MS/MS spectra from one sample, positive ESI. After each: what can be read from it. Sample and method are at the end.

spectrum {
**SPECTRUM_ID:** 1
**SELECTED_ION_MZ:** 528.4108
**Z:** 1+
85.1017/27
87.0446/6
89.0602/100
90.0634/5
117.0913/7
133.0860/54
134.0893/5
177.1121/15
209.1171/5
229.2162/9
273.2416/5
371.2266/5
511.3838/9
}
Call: [M+NH4]+ of C26H54O9; a weak lead is CCCCCCCCCCOCCOCCOCCOCCOCCOCCOCCOCCO or something close to it. Class: Organooxygen compounds. Estimated probability 0.52. tR 368 s.
Assigned peaks: 85.1017 C6H13+ | 87.0446 C4H7O2+ | 89.0602 C4H9O2+ | 117.0913 C6H13O2+ | 177.1121 C8H17O4+ | 209.1171 C12H17O3+ | 229.2162 C14H29O2+ | 273.2416 C16H33O3+ | 371.2266 C16H35O9+ loss of C10H23N | 511.3838 C26H55O9+ loss of NH3
Ranked candidates for C26H54O9 [M+NH4]+: CCCCCCCCCCOCCOCCOCCOCCOCCOCCOCCOCCO: 28% | CC(C)CCCCCCCOCCOCCOCCOCCOCCOCCOCCOCCO: 5% | something else: 67%

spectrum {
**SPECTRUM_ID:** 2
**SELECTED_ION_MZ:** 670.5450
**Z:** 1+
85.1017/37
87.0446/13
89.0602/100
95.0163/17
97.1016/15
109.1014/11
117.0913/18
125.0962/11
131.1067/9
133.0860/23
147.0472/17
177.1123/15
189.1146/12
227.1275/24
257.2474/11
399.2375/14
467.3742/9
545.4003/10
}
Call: Tentative composition C35H76NO10+. Estimated probability 0.69. tR 369 s.
Assigned peaks: 85.1017 C6H13+ | 87.0446 C4H7O2+ | 97.1016 C7H13+ | 109.1014 C8H13+ | 117.0913 C6H13O2+ | 125.0962 C8H13O+ | 131.1067 C7H15O2+ | 189.1146 C12H15NO+• | 227.1275 C12H19O4+ | 257.2474 C16H33O2+
Ranked candidates for C35H72O10 [M+NH4]+: CCCCCCCCCCCCCOCC(C)OCC(C)OCC(C)OCC(C)OCCOCCOCCOCCOCCO: 9% | CCCCCCCCCCCCCCOCC(C)OCC(C)OCC(C)OCCOCCOCCOCCOCCOCCO: 4% | CCCCCCCCCCCCOCC(C)OCC(C)OCC(C)OCC(C)OCC(C)OCCOCCOCCOCCO: 3% | something else: 84%

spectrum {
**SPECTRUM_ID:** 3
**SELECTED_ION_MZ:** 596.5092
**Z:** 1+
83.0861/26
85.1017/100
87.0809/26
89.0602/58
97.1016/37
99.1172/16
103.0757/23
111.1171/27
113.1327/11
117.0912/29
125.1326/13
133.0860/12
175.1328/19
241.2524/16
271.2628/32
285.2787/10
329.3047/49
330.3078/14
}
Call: [M+NH4]+ of C32H66O8; a weak lead is CCCCCCCCCCCCCCCOCC(C)OCC(C)OCC(C)OCCOCCOCCOCCO or something close to it. Class: Organooxygen compounds. Estimated probability 0.51. tR 369 s.
Assigned peaks: 83.0861 C6H11+ | 85.1017 C6H13+ | 87.0809 C5H11O+ | 97.1016 C7H13+ | 99.1172 C7H15+ | 103.0757 C5H11O2+ | 111.1171 C8H15+ | 113.1327 C8H17+ | 117.0912 C6H13O2+ | 125.1326 C9H17+ | 175.1328 C9H19O3+ | 241.2524 C16H33O+ | 271.2628 C17H35O2+ | 285.2787 C18H37O2+

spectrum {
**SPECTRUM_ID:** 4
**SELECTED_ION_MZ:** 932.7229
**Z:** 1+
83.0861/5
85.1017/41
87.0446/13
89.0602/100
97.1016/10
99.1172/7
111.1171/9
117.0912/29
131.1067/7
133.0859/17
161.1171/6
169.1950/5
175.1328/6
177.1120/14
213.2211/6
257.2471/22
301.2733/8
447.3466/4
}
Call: Tentative composition C48H102NO15+. Estimated probability 0.72. tR 369 s.
Assigned peaks: 83.0861 C6H11+ | 85.1017 C6H13+ | 87.0446 C4H7O2+ | 89.0602 C4H9O2+ | 97.1016 C7H13+ | 99.1172 C7H15+ | 111.1171 C8H15+ | 117.0912 C6H13O2+ | 131.1067 C7H15O2+ | 161.1171 C8H17O3+ | 169.1950 C12H25+ | 175.1328 C9H19O3+ | 177.1120 C8H17O4+ | 213.2211 C14H29O+ | 257.2471 C16H33O2+ | 301.2733 C18H37O3+ | 447.3466 C28H47O4+

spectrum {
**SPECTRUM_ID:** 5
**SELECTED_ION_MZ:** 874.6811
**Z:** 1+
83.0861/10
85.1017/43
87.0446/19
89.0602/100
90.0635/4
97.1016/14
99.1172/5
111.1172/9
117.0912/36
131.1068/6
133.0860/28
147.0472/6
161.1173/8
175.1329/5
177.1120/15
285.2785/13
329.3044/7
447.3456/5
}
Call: Ion C45H96NO14+, likely [M+NH4]+ of C45H92O14; structure open. Estimated probability 0.71. tR 369 s.
Assigned peaks: 83.0861 C6H11+ | 85.1017 C6H13+ | 87.0446 C4H7O2+ | 89.0602 C4H9O2+ | 97.1016 C7H13+ | 99.1172 C7H15+ | 111.1172 C8H15+ | 117.0912 C6H13O2+ | 131.1068 C7H15O2+ | 161.1173 C8H17O3+ | 175.1329 C9H19O3+ | 177.1120 C8H17O4+ | 285.2785 C18H37O2+ | 329.3044 C20H41O3+ | 447.3456 C28H47O4+

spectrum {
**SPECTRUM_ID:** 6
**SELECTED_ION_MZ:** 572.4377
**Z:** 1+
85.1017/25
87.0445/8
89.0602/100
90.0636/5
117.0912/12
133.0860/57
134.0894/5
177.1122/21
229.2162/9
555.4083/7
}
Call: [M+NH4]+ of C28H58O10; a weak lead is CCCCCCCCCCOCCOCCOCCOCCOCCOCCOCCOCCOCCO or something close to it. Class: Organooxygen compounds. Estimated probability 0.52. tR 370 s.
Assigned peaks: 85.1017 C6H13+ | 87.0445 C4H7O2+ | 89.0602 C4H9O2+ | 117.0912 C6H13O2+ | 177.1122 C8H17O4+ | 229.2162 C14H29O2+
Ranked candidates for C28H58O10 [M+NH4]+: CCCCCCCCCCOCCOCCOCCOCCOCCOCCOCCOCCOCCO: 32% | CC(C)CCCCCCCOCCOCCOCCOCCOCCOCCOCCOCCOCCO: 4% | something else: 64%

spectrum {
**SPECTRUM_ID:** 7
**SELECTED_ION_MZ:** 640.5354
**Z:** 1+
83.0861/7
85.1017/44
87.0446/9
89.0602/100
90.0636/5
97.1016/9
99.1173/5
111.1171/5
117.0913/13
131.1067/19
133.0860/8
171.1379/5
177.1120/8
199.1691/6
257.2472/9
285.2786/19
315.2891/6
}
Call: Ion C34H74NO9+, likely [M+NH4]+ of C34H70O9; structure open. Class: Organooxygen compounds. Estimated probability 0.95. tR 372 s.
Assigned peaks: 83.0861 C6H11+ | 85.1017 C6H13+ | 87.0446 C4H7O2+ | 97.1016 C7H13+ | 99.1173 C7H15+ | 111.1171 C8H15+ | 117.0913 C6H13O2+ | 131.1067 C7H15O2+ | 171.1379 C10H19O2+ | 199.1691 C12H23O2+ | 257.2472 C16H33O2+ | 285.2786 C18H37O2+ | 315.2891 C19H39O3+
Ranked candidates for C34H70O9 [M+NH4]+: CCCCCCCCCCCCOCC(C)OCC(C)OCC(C)OCC(C)OCC(C)OCC(C)OCCOCCO: 10% | something else: 90%

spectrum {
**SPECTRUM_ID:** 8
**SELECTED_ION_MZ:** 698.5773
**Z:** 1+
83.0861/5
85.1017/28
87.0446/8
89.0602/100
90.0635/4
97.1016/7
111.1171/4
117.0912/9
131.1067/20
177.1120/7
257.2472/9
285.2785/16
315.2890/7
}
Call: Ion C37H80NO10+, likely [M+NH4]+ of C37H76O10; structure open. Class: Organooxygen compounds. Estimated probability 0.82. tR 372 s.
Assigned peaks: 83.0861 C6H11+ | 85.1017 C6H13+ | 87.0446 C4H7O2+ | 97.1016 C7H13+ | 111.1171 C8H15+ | 117.0912 C6H13O2+ | 131.1067 C7H15O2+ | 257.2472 C16H33O2+ | 285.2785 C18H37O2+ | 315.2890 C19H39O3+
Ranked candidates for C37H76O10 [M+NH4]+: CCCCCCCCCCCCCCOCC(C)OCC(C)OCC(C)OCC(C)OCC(C)OCCOCCOCCOCCO: 10% | something else: 90%

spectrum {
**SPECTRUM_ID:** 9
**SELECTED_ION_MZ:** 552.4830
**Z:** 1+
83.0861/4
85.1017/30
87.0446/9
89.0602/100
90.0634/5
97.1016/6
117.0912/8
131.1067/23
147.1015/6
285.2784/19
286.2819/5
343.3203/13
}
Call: Ion C30H66NO7+, likely [M+NH4]+ of C30H62O7; structure open. Estimated probability 0.95. tR 372 s.
Assigned peaks: 83.0861 C6H11+ | 85.1017 C6H13+ | 87.0446 C4H7O2+ | 97.1016 C7H13+ | 117.0912 C6H13O2+ | 131.1067 C7H15O2+ | 147.1015 C7H15O3+ | 285.2784 C18H37O2+
Ranked candidates for C30H62O7 [M+NH4]+: CCCCCCCCCCCCCCOCC(C)OCC(C)OCC(C)OCC(C)OCCOCCO: 7% | CCCCCCCCCCCCCCOCCOCCOCC(C)OCC(C)OCC(C)OCC(C)O (in silico): 4% | something else: 89%

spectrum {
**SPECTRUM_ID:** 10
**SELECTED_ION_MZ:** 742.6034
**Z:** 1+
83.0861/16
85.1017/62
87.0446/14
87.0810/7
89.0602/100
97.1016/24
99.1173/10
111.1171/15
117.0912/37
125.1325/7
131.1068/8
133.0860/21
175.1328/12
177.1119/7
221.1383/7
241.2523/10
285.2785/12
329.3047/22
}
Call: Ion C39H84NO11+, likely [M+NH4]+ of C39H80O11; structure open. Class: Organooxygen compounds. Estimated probability 0.87. tR 372 s.
Assigned peaks: 83.0861 C6H11+ | 85.1017 C6H13+ | 87.0446 C4H7O2+ | 87.0810 C5H11O+ | 97.1016 C7H13+ | 99.1173 C7H15+ | 111.1171 C8H15+ | 117.0912 C6H13O2+ | 125.1325 C9H17+ | 131.1068 C7H15O2+ | 175.1328 C9H19O3+ | 241.2523 C16H33O+ | 285.2785 C18H37O2+ | 329.3047 C20H41O3+

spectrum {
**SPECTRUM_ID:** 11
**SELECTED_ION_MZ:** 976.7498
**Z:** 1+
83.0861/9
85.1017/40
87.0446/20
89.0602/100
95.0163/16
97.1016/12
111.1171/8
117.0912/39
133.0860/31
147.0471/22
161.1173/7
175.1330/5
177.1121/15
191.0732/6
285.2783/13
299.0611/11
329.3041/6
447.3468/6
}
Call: Low-mass fragments fit 161.1173 C8H17O3+, 117.0912 C6H13O2+, 111.1171 C8H15+, 97.1016 C7H13+, 89.0602 C4H9O2+, 87.0446 C4H7O2+, 85.1017 C6H13+, 83.0861 C6H11+. tR 373 s.

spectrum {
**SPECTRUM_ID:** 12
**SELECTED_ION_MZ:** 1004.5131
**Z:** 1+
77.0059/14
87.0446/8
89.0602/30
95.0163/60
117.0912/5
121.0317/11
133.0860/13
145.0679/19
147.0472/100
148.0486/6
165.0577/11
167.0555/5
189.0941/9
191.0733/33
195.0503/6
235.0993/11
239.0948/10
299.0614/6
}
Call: Low-mass fragments fit 117.0912 C6H13O2+, 89.0602 C4H9O2+, 87.0446 C4H7O2+. tR 375 s.

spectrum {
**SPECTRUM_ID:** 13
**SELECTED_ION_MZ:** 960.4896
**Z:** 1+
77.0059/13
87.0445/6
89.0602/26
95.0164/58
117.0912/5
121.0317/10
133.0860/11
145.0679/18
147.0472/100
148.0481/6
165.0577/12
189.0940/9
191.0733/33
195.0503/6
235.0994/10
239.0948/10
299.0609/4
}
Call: Low-mass fragments fit 117.0912 C6H13O2+, 89.0602 C4H9O2+, 87.0445 C4H7O2+. tR 375 s.

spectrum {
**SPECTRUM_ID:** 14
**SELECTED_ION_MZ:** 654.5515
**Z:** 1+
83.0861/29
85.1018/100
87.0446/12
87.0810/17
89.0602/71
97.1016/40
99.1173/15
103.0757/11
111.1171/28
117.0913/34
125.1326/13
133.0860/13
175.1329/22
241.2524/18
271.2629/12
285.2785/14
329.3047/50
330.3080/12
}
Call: Ion C35H76NO9+, likely [M+NH4]+ of C35H72O9; structure open. Class: Organooxygen compounds. Estimated probability 0.85. tR 375 s.
Assigned peaks: 83.0861 C6H11+ | 85.1018 C6H13+ | 87.0446 C4H7O2+ | 87.0810 C5H11O+ | 97.1016 C7H13+ | 99.1173 C7H15+ | 103.0757 C5H11O2+ | 111.1171 C8H15+ | 117.0913 C6H13O2+ | 125.1326 C9H17+ | 175.1329 C9H19O3+ | 241.2524 C16H33O+ | 271.2629 C17H35O2+ | 285.2785 C18H37O2+ | 329.3047 C20H41O3+
Ranked candidates for C35H72O9 [M+NH4]+: CCCCCCCCCCCCCCOCCOCCOCCOC(C)COC(C)COC(C)COC(C)COC(C)CO (in silico): 12% | something else: 88%

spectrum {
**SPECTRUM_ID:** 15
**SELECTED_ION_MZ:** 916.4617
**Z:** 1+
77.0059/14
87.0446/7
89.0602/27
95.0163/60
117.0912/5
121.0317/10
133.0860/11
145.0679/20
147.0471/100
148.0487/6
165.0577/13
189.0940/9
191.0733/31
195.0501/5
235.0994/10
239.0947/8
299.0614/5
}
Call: Low-mass fragments fit 117.0912 C6H13O2+, 89.0602 C4H9O2+, 87.0446 C4H7O2+. tR 376 s.

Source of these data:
Source given for the study: environmental samples
Instrument: Q-Exactive
Preparation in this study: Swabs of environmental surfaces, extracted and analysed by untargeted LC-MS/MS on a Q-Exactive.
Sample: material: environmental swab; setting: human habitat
Title: MS Human Habitat Group 2
Accession: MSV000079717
